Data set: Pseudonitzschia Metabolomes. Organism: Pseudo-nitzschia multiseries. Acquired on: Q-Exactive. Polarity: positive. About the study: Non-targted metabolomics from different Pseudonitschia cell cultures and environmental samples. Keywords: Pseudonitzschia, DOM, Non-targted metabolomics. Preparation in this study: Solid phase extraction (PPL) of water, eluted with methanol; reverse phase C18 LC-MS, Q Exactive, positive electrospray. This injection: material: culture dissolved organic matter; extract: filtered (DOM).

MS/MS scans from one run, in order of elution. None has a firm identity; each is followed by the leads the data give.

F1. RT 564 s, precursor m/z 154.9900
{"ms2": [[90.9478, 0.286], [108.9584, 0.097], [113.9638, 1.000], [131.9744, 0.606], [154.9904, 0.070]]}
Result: Likely iron adduct ion: FeC4H7N2O+. (p = 0.92)

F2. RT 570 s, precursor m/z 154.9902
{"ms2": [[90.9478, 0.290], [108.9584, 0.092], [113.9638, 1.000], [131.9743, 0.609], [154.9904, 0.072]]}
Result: Likely iron adduct ion: FeC4H7N2O+. (p = 0.92)

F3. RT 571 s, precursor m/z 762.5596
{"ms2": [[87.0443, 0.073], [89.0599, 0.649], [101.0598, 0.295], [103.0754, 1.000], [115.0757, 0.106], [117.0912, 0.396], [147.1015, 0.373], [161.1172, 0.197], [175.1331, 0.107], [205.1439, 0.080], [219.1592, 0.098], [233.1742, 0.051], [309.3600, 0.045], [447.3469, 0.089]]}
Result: Small ions: 117.0912 C6H13O2+, 115.0757 C6H11O2+, 103.0754 C5H11O2+, 101.0598 C5H9O2+, 89.0599 C4H9O2+, 87.0443 C4H7O2+. Commonly read as 89.0599 (polyethylene glycol unit), though other structures fit. No confident formula. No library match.

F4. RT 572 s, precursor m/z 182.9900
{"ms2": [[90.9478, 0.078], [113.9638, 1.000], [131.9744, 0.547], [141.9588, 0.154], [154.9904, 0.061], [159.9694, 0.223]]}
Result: Likely inorganic or metal-containing ion. (p = 0.80)

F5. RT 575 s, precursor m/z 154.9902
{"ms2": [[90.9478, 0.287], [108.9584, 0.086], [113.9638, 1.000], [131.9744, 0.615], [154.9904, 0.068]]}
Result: Likely iron adduct ion: FeC4H7N2O+. (p = 0.92)

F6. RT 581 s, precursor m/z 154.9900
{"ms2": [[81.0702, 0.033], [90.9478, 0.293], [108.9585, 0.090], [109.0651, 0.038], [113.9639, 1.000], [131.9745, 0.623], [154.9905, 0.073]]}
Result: Likely iron adduct ion: FeC4H7N2O+. (p = 0.92)

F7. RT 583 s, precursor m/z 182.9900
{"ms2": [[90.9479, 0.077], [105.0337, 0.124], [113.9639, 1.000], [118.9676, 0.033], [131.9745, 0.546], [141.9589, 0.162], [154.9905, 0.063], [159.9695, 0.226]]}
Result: Likely inorganic or metal-containing ion. (p = 0.80)

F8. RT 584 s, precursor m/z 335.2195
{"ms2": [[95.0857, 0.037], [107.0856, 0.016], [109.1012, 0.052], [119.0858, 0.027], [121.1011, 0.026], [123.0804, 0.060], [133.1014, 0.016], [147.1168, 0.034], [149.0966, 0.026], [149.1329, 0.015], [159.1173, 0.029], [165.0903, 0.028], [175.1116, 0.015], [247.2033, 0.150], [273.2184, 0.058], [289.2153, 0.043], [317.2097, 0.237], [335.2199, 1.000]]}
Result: Ion C18H32NaO4+, likely [M+Na]+ of C18H32O4; structure open. (p = 0.79).
Peak assignments: 95.0857 = C7H11+; 107.0856 = C8H11+; 109.1012 = C8H13+; 119.0858 = C9H11+; 121.1011 = C9H13+; 123.0804 = C8H11O+; 133.1014 = C10H13+; 147.1168 = C11H15+; 149.0966 = C10H13O+; 149.1329 = C11H17+; 159.1173 = C12H15+; 165.0903 = C10H13O2+; 175.1116 = C12H15O+; 247.2033 = C15H28NaO+; 273.2184 = C17H30NaO+; 289.2153 = C17H30NaO2+; 317.2097 = C18H30NaO3+; 335.2199 = precursor

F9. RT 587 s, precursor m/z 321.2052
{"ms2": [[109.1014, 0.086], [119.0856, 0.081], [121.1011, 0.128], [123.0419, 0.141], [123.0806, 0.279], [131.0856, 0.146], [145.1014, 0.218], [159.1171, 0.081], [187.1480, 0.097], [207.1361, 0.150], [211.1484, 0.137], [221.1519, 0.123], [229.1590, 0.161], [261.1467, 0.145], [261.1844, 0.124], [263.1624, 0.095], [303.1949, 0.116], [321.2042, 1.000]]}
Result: Tentative composition C17H30NaO4+. (p = 0.72).
Peak assignments: 109.1014 = C8H13+; 119.0856 = C9H11+; 121.1011 = C9H13+; 123.0419 = C5H8NaO2+; 123.0806 = C8H11O+; 131.0856 = C10H11+; 145.1014 = C11H13+; 159.1171 = C12H15+; 187.1480 = C14H19+; 207.1361 = C11H20NaO2+; 211.1484 = C16H19+; 221.1519 = C12H22NaO2+; 229.1590 = C16H21O+; 261.1467 = C14H22NaO3+; 261.1844 = C17H25O2+; 263.1624 = C14H24NaO3+; 321.2042 = precursor

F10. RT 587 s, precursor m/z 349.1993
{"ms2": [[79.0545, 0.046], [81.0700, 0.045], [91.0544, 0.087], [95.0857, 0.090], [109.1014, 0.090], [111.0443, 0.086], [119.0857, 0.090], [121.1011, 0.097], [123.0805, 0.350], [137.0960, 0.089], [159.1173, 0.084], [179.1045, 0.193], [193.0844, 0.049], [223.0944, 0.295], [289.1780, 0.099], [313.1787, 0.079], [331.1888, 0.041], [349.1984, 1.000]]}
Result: Neutral losses: H2O to 331.1888, 2 H2O to 313.1787, C2H4O2 to 289.1780. Small ions: 159.1173 C12H15+, 123.0805 C8H11O+, 121.1011 C9H13+, 119.0857 C9H11+, 111.0443 C6H7O2+, 109.1014 C8H13+, 95.0857 C7H11+, 91.0544 C7H7+, 81.0700 C6H9+, 79.0545 C6H7+. Commonly read as 91.0544 (benzyl or tropylium), though other structures fit. Formula candidates: C18H30NaO5+, score 0.24. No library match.

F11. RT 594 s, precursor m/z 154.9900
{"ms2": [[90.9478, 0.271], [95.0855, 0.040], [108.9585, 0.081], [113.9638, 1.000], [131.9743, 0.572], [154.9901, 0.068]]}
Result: Likely iron adduct ion: FeC4H7N2O+. (p = 0.92)

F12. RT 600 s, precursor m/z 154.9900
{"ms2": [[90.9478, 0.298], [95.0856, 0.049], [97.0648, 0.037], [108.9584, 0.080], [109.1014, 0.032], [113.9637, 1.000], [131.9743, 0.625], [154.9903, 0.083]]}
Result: Likely iron adduct ion: FeC4H7N2O+. (p = 0.92)

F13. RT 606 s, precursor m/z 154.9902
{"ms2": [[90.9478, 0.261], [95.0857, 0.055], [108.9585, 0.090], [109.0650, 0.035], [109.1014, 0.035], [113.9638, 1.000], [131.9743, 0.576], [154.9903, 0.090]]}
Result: Likely iron adduct ion: FeC4H7N2O+. (p = 0.92)

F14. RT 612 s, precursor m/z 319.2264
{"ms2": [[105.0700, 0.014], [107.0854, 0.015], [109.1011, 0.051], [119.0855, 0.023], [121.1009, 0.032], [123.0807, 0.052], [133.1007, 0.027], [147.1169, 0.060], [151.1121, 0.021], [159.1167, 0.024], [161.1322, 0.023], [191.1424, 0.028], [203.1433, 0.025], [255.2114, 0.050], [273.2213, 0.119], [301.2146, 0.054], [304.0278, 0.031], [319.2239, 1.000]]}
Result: Neutral losses: CH2O2 to 273.2213, CH2O2 + H2O to 255.2114. Small ions: 161.1322 C12H17+, 159.1167 C12H15+, 151.1121 C10H15O+, 147.1169 C11H15+, 133.1007 C10H13+, 123.0807 C8H11O+, 121.1009 C9H13+, 119.0855 C9H11+, 109.1011 C8H13+, 107.0854 C8H11+, 105.0700 C8H9+. No confident formula. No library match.

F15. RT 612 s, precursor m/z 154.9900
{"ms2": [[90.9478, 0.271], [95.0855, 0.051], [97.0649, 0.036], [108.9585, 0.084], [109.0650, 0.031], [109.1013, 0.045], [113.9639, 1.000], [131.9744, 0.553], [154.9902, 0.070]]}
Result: Likely iron adduct ion: FeC4H7N2O+. (p = 0.92)

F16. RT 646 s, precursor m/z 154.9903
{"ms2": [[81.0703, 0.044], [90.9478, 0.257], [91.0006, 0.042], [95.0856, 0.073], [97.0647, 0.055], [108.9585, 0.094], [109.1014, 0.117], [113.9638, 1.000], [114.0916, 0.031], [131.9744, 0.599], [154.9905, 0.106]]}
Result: Likely iron adduct ion: FeC4H7N2O+. (p = 0.92)

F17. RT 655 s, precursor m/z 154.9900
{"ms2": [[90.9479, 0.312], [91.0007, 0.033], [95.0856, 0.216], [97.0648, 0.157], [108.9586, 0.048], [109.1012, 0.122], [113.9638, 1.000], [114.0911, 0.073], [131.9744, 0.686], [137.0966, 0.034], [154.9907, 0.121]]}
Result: Likely iron adduct ion: FeC4H7N2O+. (p = 0.92)

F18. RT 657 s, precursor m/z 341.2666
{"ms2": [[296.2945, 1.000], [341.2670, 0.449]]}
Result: Composition C18H38NaO4+; not identified further. This ion alone may not settle the call.

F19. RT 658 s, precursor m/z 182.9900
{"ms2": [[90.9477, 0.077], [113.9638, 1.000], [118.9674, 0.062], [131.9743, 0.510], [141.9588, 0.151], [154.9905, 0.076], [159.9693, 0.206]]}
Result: Likely inorganic or metal-containing ion. (p = 0.80)

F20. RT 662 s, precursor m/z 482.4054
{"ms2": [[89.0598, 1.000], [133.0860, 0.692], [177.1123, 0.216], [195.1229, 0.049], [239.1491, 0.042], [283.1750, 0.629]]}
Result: Ion C25H56NO7+, likely [M+NH4]+ of C25H52O7; structure open. Likely class: Organooxygen compounds. (p = 0.89).
Structure candidates for C25H52O7 [M+NH4]+, most likely first: CCCCCCCCCCCCCOCCOCCOCCOCCOCCOCCO: 27%; CCCCCCCCCCCC(C)OCCOCCOCCOCCOCCOCCO (in silico): 8%; none of these: 65%
Peak assignments: 195.1229 = C8H19O5+; 239.1491 = C10H23O6+; 283.1750 = C12H27O7+

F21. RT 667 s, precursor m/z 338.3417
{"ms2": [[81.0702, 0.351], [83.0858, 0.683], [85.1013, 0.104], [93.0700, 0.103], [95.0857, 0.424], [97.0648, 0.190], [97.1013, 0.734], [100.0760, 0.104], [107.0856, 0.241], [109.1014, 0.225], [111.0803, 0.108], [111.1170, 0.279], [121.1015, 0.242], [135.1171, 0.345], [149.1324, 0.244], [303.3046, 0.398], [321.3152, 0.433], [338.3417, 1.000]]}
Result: Ion C22H44NO+, likely [M+H]+ of C22H43NO; structure open. Likely class: Fatty Acyls. (p = 0.97).
Peak assignments: 81.0702 = C6H9+; 83.0858 = C6H11+; 85.1013 = C6H13+; 93.0700 = C7H9+; 95.0857 = C7H11+; 97.0648 = C6H9O+; 97.1013 = C7H13+; 100.0760 = C5H10NO+; 107.0856 = C8H11+; 109.1014 = C8H13+; 111.0803 = C7H11O+; 111.1170 = C8H15+; 121.1015 = C9H13+; 135.1171 = C10H15+; 149.1324 = C11H17+; 303.3046 = C22H39+; 321.3152 = C22H41O+; 338.3417 = precursor

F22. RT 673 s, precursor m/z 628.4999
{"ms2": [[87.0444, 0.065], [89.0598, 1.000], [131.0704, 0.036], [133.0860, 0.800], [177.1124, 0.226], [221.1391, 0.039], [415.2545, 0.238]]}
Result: Tentatively CCCCCCCCCCCCCCOCCOCCOCCOCCOCCOCCOCCOCCOCCO or a related isomer (C32H66O10, [M+NH4]+). (p = 0.66).
Structure candidates for C32H66O10 [M+NH4]+, most likely first: CCCCCCCCCCCCCCOCCOCCOCCOCCOCCOCCOCCOCCOCCO: 66%; none of these: 34%
Peak assignments: 87.0444 = C4H7O2+; 89.0598 = C4H9O2+; 133.0860 = C6H13O3+; 177.1124 = C8H17O4+; 415.2545 = C18H39O10+

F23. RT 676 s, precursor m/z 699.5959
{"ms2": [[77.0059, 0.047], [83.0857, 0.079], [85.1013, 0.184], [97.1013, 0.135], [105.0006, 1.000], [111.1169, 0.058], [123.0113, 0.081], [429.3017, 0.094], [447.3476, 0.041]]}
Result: Tentative composition C42H83O5S+. (p = 0.58).
Structure candidates for C42H82O5S [M+H]+, most likely first: octadecyl 3-(3-octadecoxy-3-oxopropyl)sulfinylpropanoate, CCCCCCCCCCCCCCCCCCOC(=O)CCS(=O)CCC(=O)OCCCCCCCCCCCCCCCCCC: 23%; CC(C)CCCCCCCCCCCCCCCOC(=O)CC[S+]([O-])CCC(=O)OCCCCCCCCCCCCCCCC(C)C (in silico): 3%; none of these: 74%
Peak assignments: 77.0059 = C2H5OS+; 83.0857 = C6H11+; 85.1013 = C6H13+; 97.1013 = C7H13+; 105.0006 = C3H5O2S+; 111.1169 = C8H15+; 123.0113 = C3H7O3S+

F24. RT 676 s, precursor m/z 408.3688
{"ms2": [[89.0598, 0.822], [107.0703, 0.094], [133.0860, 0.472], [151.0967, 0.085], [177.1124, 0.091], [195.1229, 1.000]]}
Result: Tentatively 2-[2-[2-(2-tetradecoxyethoxy)ethoxy]ethoxy]ethanol, CCCCCCCCCCCCCCOCCOCCOCCOCCO or a related isomer (C22H46O5, [M+NH4]+). Likely class: Organooxygen compounds. (p = 0.65).
Structure candidates for C22H46O5 [M+NH4]+, most likely first: 2-[2-[2-(2-tetradecoxyethoxy)ethoxy]ethoxy]ethanol, CCCCCCCCCCCCCCOCCOCCOCCOCCO: 65%; none of these: 35%
Peak assignments: 107.0703 = C4H11O3+; 151.0967 = C6H15O4+; 195.1229 = C8H19O5+

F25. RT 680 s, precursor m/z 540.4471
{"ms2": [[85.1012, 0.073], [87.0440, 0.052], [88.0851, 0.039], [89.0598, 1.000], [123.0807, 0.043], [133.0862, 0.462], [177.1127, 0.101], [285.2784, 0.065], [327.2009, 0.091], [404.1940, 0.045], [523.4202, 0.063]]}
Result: Tentatively CCCCCCCCCCCCCCOCCOCCOCCOCCOCCOCCOCCO or a related isomer (C28H58O8, [M+NH4]+). (p = 0.59).
Structure candidates for C28H58O8 [M+NH4]+, most likely first: CCCCCCCCCCCCCCOCCOCCOCCOCCOCCOCCOCCO: 59%; none of these: 41%
Peak assignments: 85.1012 = C6H13+; 87.0440 = C4H7O2+; 123.0807 = C8H11O+; 285.2784 = C18H37O2+; 327.2009 = C14H31O8+; 523.4202 = C28H59O8+
